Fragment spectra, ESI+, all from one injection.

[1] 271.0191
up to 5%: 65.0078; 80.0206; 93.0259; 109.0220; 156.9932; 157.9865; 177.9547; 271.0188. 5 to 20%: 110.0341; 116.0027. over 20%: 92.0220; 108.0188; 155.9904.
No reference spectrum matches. No confident formula. Low-mass fragments fit 108.0188 C4H2N3O+. It comes off at 2.5 min.

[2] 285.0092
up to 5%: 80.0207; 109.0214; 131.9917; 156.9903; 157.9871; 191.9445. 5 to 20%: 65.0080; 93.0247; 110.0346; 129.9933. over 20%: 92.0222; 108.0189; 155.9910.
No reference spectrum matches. No confident formula. It comes off at 2.9 min.

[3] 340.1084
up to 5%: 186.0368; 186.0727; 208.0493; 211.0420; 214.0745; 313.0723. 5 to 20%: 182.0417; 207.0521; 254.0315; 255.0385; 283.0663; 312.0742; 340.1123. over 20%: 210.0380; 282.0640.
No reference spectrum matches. No confident formula. It comes off at 2.9 min.

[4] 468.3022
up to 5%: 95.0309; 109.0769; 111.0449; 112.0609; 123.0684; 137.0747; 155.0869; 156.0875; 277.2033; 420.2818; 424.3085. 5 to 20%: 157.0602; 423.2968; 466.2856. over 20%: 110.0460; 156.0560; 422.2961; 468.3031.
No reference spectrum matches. Formula candidates: C23H42N5O3S+ (81% of fragment height). Mass differences fit CH2O2 to 422.2961. Low-mass fragments fit 111.0449 C6H7O2+, 109.0769 C6H9N2+. It comes off at 3.4 min.

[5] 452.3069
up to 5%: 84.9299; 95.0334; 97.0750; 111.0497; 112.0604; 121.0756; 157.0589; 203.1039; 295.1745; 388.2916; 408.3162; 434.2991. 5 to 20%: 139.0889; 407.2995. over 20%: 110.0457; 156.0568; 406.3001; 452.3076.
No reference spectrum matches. No confident formula. Mass differences fit CH2O2 to 406.3001. Low-mass fragments fit 121.0756 C7H9N2+. It comes off at 3.6 min.

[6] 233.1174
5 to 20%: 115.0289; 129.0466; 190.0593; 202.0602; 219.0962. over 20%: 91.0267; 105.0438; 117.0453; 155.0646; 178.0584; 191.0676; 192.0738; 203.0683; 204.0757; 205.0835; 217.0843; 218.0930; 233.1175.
Tentative composition C14H17O3+. This spectrum alone may not be enough to confirm it. Much of the strong signal is not assigned to this ion. It comes off at 3.8 min.

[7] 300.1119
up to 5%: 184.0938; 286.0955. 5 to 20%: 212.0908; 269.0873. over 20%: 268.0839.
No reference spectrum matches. Formula candidates: C10H22NO7S+ (64% of fragment height). Mass differences fit CH4O to 268.0839. It comes off at 4.2 min.

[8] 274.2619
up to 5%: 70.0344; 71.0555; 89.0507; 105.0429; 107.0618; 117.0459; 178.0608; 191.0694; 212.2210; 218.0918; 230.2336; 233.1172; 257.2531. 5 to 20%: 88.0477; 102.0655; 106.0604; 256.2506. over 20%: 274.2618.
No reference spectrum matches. No confident formula. Mass differences fit H2O to 256.2506. It comes off at 4.2 min.

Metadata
MS platform: impact HD
Run details: run type: pooled QC
Data set: Mount Pisgah Mushrooms 2019 Samples
Tags: Mushrooms, Mount Pisgah
MassIVE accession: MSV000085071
